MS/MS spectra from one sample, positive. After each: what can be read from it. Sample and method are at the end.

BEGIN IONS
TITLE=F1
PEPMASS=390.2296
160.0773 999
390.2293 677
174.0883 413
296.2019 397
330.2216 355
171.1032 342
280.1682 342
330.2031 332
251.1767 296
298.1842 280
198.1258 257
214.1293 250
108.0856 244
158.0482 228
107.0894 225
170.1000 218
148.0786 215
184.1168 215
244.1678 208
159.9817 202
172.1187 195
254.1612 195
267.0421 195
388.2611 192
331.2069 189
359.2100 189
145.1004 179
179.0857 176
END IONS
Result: By mass alone: 172.1187 C6H14N5O+, 145.1004 C11H13+. tR 6.9 min.

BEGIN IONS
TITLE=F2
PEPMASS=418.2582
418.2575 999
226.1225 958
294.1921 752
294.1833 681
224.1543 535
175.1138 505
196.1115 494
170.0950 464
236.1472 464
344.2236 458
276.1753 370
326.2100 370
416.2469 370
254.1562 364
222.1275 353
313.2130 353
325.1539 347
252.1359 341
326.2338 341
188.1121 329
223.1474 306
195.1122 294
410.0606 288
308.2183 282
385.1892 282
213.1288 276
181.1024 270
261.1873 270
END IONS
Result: Tentative composition C24H36NO5+. tR 7.0 min.

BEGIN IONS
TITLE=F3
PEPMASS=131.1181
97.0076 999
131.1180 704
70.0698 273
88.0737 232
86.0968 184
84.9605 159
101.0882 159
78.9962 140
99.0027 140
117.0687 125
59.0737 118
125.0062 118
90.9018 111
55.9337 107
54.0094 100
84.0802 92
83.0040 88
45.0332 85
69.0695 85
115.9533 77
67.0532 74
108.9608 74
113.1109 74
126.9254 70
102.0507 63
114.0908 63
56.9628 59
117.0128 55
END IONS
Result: Tentative composition C6H15N2O+. Much of the strong signal is not assigned to this ion. tR 7.0 min.

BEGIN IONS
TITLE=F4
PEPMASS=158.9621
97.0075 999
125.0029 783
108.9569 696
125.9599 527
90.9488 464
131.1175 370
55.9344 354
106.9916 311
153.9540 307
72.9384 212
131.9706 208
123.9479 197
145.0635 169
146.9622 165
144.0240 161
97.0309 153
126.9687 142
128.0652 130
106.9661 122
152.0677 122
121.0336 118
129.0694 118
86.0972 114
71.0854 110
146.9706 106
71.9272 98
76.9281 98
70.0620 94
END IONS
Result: Likely inorganic or metal-containing ion. tR 7.0 min.

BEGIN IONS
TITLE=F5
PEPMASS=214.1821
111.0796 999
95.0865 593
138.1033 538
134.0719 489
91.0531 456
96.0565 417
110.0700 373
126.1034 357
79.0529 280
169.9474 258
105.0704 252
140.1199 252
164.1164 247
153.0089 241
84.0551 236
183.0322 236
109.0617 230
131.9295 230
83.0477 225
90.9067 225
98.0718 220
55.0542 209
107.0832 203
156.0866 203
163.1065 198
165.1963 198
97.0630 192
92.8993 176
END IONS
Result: By mass alone: 55.0542 C4H7+. tR 7.1 min.

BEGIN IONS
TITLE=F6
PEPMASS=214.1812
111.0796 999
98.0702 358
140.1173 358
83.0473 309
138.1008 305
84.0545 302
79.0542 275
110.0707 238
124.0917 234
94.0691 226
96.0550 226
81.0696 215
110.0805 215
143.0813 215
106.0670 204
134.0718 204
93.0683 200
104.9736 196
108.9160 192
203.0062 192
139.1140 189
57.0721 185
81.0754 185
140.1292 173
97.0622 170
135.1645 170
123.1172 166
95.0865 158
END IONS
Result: Precursor loses C3H9NO2 to 123.1172. By mass alone: 123.1172 C9H15+, 81.0696 C6H9+. tR 7.1 min.

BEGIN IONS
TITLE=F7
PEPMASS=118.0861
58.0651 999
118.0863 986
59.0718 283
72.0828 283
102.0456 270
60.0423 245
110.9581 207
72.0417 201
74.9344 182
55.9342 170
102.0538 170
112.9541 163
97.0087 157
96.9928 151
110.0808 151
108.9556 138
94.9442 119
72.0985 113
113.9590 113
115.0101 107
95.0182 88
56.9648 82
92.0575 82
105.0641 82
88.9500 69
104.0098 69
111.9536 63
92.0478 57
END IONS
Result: Composition C5H12NO2+; not identified further. tR 7.1 min.

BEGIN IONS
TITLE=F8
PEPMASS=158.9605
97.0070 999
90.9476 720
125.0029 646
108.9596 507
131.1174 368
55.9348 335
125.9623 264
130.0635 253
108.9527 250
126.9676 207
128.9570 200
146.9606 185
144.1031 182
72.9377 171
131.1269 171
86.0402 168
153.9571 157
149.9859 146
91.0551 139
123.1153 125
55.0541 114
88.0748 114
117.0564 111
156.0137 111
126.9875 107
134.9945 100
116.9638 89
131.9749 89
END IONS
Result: Likely inorganic or metal-containing ion. tR 7.1 min.

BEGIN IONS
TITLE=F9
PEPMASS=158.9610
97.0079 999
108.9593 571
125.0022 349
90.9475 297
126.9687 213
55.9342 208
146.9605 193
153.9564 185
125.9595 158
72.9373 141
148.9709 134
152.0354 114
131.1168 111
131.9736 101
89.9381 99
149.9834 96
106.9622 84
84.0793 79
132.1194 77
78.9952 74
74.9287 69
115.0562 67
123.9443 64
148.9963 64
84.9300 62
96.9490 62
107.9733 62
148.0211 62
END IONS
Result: Likely inorganic or metal-containing ion. tR 7.1 min.

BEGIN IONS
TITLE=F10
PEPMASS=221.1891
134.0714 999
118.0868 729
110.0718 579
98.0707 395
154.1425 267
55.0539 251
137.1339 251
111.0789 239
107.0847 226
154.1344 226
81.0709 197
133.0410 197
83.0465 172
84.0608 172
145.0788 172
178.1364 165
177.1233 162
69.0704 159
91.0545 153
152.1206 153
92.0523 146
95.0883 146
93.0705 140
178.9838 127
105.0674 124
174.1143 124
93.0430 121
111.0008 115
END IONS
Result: Tentative composition C15H25O+. Much of the strong signal is not assigned to this ion. tR 7.2 min.

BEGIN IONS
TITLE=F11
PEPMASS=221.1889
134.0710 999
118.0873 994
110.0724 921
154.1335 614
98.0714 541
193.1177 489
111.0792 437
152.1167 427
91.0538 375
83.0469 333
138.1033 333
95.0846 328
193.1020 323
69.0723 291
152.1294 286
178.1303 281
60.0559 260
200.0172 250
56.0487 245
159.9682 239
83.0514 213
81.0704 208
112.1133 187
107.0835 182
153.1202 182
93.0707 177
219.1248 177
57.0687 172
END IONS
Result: Tentative composition C15H25O+. Much of the strong signal is not assigned to this ion. tR 7.2 min.

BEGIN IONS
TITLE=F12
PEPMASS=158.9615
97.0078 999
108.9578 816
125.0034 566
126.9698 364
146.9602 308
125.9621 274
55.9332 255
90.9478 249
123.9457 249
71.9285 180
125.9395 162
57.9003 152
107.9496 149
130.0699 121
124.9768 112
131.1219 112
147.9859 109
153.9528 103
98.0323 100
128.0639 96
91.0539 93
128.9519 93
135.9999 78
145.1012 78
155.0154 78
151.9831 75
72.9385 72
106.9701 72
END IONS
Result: Likely inorganic or metal-containing ion. tR 7.2 min.

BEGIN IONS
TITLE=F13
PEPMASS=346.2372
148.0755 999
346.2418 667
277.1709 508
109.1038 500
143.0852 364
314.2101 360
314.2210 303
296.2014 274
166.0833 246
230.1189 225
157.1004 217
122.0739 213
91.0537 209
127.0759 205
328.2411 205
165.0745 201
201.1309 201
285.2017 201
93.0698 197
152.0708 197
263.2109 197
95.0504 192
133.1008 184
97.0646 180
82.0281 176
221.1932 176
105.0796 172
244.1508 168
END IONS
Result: By mass alone: 157.1004 C12H13+, 152.0708 C8H10NO2+, 143.0852 C11H11+, 133.1008 C10H13+, 127.0759 C7H11O2+, 93.0698 C7H9+, 91.0537 C7H7+, 82.0281 C4H4NO+. tR 7.2 min.

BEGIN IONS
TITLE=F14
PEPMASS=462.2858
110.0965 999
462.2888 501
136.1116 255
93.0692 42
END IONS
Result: By mass alone: 136.1116 C9H14N+, 110.0965 C7H12N+. tR 7.2 min.

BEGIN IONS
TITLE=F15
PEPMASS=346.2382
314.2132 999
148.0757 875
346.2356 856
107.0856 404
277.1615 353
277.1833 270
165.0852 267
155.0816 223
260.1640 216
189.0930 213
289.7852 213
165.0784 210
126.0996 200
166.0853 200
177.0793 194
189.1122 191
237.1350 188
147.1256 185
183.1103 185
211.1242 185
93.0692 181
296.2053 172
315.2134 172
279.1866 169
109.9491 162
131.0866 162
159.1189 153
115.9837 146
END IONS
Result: Composition C21H32NO3+; not identified further. A better scan would help confirm this. tR 7.2 min.

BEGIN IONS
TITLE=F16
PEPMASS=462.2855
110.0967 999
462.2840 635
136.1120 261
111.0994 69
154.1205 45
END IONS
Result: By mass alone: 136.1120 C9H14N+, 110.0967 C7H12N+. tR 7.2 min.

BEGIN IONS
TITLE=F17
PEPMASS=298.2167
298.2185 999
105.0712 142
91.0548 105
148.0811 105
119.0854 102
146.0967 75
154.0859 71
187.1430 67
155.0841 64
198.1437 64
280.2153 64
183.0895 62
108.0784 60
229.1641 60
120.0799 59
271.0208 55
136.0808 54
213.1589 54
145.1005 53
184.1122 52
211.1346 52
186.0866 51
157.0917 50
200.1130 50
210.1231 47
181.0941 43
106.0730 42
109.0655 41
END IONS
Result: Tentative composition C20H28NO+. Another ion of the same compound would help confirm this. tR 7.3 min.

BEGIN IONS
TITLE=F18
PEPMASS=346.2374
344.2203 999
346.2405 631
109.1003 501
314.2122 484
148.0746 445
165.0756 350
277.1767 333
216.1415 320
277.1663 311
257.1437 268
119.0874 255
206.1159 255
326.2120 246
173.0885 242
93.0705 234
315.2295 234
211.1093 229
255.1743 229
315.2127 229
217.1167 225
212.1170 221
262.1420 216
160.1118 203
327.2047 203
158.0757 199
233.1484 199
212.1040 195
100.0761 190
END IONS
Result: Precursor loses CH4O to 314.2122, C3H9NO2 to 255.1743. By mass alone: 160.1118 C11H14N+, 109.1003 C8H13+, 100.0761 C5H10NO+, 93.0705 C7H9+. Candidate ion formulas, none certain: C21H32NO3+ (score 0.49, explains 39%). tR 7.3 min.

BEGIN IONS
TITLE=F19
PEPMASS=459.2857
459.2882 999 C26H39N2O5+ precursor
110.0980 409
144.0651 304 C6H10NO3+
316.2333 156
136.1130 150 C9H14N+
298.2146 124
199.1151 112
240.1020 104 C15H14NO2+
298.2385 101 C17H32NO3+
281.2116 91 C17H29O3+
401.2095 91
416.3050 91
112.0398 89 C5H6NO2+
93.0704 86 C7H9+
222.1164 85 C15H14N2+•
107.0838 82
109.1021 82 C8H13+
145.1015 77 C11H13+
275.1376 76 C15H19N2O3+
280.2118 75 C13H30NO5+
342.2123 73
352.2023 73 C23H28O3+•
375.1876 72
268.1008 69
140.0651 67
148.0836 67
313.1863 67
375.2058 67 C24H27N2O2+
END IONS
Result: Tentative composition C26H39N2O5+. A better scan would help confirm this. tR 7.3 min.

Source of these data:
Organism: Dictyotales
MS platform: UHPLC-ESI-MS qTof
Study design: Metabolomic profiles of a worldwide collection of brown algae of the order Dictyotales were acquired to link chemistry to phylogeny and environment. Runs are individual algal specimens plus methanol blanks.
Preparation in this study: Algal samples extracted, analysed by UHPLC-ESI-qTOF MS/MS.
Project: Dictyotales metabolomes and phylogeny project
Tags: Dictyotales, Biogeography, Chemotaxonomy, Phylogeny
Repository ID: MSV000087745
